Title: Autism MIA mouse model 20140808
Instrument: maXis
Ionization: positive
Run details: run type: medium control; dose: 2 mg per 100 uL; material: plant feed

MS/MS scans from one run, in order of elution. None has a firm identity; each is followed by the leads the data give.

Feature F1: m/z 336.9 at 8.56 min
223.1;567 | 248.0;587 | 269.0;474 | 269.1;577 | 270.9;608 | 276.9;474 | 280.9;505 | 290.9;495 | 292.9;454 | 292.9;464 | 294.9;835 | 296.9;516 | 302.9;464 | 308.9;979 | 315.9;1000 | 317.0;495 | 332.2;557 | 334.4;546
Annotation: Reads as inorganic or metal-containing ion.

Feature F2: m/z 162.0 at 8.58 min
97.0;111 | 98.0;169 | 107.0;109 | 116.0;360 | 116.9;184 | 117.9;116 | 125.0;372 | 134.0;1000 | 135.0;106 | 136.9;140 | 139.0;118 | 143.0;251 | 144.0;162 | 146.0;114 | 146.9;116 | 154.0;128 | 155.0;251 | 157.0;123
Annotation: Reads as inorganic or metal-containing ion.

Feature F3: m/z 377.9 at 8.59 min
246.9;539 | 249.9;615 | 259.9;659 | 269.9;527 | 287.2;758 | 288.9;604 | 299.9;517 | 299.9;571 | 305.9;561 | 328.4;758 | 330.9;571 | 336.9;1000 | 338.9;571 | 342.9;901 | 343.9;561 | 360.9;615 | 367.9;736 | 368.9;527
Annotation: Reads as inorganic or metal-containing ion.

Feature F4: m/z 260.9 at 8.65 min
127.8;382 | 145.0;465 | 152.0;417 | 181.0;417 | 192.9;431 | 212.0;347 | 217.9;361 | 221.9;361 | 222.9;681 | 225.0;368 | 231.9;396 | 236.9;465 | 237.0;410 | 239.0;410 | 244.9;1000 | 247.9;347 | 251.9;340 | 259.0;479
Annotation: Reads as inorganic or metal-containing ion.

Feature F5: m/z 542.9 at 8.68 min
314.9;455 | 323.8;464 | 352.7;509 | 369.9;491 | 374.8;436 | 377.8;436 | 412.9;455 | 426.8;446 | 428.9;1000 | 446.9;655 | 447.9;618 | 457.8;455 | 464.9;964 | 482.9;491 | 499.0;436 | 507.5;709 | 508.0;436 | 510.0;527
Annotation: Reads as inorganic or metal-containing ion.

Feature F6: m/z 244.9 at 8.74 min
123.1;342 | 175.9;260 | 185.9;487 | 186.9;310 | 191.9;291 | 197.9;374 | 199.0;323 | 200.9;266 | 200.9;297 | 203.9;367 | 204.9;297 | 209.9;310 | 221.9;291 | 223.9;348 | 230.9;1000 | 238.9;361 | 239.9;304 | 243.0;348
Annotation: Reads as inorganic or metal-containing ion.

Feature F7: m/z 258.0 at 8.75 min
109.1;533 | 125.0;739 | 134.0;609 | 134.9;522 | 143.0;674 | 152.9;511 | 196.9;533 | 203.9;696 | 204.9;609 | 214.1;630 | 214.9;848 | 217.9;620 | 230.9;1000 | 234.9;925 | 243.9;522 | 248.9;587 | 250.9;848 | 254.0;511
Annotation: Reads as inorganic or metal-containing ion.

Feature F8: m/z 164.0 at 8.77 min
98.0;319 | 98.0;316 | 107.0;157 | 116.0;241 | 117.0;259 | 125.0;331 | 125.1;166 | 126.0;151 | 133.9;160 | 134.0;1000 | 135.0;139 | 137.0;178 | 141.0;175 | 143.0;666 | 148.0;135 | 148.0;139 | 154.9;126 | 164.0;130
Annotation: Reads as inorganic or metal-containing ion.

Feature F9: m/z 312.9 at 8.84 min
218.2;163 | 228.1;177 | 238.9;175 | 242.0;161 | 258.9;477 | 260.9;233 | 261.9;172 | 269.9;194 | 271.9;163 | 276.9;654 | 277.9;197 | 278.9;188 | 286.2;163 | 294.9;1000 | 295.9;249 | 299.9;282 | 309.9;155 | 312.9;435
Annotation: Reads as inorganic or metal-containing ion.

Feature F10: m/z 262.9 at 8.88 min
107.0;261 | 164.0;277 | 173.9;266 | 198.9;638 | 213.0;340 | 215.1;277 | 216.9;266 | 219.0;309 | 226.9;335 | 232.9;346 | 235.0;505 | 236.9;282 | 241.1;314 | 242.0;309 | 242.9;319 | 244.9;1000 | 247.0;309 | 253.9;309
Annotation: Reads as inorganic or metal-containing ion.

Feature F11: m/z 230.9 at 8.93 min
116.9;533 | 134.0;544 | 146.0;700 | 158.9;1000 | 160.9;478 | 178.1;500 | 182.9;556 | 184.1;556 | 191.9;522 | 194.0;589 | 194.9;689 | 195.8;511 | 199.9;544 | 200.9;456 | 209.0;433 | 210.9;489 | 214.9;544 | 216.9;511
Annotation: Reads as inorganic or metal-containing ion.

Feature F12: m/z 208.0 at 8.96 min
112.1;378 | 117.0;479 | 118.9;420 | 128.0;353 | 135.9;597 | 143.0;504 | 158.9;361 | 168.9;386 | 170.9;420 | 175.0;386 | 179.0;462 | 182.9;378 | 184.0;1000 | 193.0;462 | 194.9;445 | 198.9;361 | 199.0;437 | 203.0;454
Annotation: Reads as inorganic or metal-containing ion.

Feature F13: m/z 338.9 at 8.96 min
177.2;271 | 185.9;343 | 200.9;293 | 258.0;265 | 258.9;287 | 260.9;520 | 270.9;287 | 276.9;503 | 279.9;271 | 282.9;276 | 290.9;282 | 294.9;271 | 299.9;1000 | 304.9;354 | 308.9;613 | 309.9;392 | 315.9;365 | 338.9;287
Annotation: Reads as inorganic or metal-containing ion.

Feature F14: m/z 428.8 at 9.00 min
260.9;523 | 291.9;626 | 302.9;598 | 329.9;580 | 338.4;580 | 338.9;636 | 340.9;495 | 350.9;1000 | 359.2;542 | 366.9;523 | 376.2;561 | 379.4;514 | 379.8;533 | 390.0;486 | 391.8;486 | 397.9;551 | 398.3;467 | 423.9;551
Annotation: Reads as inorganic or metal-containing ion.

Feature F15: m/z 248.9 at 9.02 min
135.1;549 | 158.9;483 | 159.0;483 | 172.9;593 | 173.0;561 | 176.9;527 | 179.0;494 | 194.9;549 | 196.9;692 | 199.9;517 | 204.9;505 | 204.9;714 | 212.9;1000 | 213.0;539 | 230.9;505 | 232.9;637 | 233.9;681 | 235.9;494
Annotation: Reads as inorganic or metal-containing ion.

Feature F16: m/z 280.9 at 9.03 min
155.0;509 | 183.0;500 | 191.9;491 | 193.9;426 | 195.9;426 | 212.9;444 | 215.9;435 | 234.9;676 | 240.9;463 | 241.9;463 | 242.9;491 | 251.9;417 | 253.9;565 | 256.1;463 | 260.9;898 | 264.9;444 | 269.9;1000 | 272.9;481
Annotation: Reads as inorganic or metal-containing ion.

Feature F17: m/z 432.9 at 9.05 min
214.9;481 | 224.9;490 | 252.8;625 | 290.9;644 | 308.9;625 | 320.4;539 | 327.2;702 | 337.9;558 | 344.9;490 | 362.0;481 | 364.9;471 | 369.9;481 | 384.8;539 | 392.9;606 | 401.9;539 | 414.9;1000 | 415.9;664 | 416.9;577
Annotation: Reads as inorganic or metal-containing ion.

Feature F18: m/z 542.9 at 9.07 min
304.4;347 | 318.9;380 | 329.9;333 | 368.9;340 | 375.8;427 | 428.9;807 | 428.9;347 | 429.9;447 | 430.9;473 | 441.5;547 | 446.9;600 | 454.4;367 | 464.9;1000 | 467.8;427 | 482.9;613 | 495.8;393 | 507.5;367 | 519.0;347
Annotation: Reads as inorganic or metal-containing ion.

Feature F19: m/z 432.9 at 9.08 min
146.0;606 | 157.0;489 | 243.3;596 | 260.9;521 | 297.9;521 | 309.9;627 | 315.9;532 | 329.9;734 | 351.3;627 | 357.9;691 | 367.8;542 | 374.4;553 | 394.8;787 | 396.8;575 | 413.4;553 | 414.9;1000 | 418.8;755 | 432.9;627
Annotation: Reads as inorganic or metal-containing ion.

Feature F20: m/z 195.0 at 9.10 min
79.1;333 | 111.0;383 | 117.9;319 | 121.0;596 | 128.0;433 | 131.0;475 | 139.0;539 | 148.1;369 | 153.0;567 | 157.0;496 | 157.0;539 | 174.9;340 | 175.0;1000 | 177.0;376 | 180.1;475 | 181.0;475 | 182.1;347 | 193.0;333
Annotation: Reads as inorganic or metal-containing ion.

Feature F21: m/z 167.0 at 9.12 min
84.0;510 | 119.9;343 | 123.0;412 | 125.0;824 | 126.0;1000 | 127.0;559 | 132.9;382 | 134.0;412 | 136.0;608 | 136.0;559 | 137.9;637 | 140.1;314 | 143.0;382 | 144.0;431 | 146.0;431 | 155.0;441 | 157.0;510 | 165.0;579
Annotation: Reads as inorganic or metal-containing ion.

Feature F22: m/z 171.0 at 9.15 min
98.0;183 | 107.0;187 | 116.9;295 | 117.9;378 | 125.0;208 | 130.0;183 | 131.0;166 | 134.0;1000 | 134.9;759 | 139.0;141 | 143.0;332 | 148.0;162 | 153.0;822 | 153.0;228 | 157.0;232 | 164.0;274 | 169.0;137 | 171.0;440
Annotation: Reads as inorganic or metal-containing ion.

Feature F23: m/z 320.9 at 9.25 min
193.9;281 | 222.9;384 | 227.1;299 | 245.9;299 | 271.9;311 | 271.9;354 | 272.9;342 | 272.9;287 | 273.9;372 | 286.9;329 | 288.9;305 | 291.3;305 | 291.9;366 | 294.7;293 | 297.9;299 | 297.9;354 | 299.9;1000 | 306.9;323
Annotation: Reads as inorganic or metal-containing ion.

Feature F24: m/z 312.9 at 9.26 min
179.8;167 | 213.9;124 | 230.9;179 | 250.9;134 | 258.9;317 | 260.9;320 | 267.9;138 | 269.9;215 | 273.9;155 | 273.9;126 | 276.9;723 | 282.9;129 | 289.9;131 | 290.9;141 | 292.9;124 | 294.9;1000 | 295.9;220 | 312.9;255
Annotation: Reads as inorganic or metal-containing ion.

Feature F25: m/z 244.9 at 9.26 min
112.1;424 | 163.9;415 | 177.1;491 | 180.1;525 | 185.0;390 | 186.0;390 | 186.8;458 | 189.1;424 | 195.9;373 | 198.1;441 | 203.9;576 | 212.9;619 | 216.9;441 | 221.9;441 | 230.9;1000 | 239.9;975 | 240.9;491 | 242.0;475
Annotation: Reads as inorganic or metal-containing ion.
